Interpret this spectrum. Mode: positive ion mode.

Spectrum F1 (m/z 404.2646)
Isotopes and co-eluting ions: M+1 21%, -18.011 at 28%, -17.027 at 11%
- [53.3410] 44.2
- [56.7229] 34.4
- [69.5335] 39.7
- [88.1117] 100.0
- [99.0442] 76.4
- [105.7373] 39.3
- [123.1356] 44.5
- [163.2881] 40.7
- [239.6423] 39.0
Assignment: Tentative composition C20H38NO7+. This scan alone may not settle the call. Much of the strong signal is not assigned to this ion. Eluted at 0.0 min. CE 30.

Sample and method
Mass spectrometer: Thermo Orbitrap ID-X Tribrid
Study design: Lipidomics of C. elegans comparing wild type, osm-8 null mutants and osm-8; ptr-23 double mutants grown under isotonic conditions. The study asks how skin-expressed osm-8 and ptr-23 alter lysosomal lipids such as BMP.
Method: positive mode lipidomics, C18
Run type: pooled QC
Run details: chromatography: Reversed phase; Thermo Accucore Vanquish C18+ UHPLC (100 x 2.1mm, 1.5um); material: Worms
Study: Soma to neuron communication links stress adaptation to stress avoidance behavior
Accession: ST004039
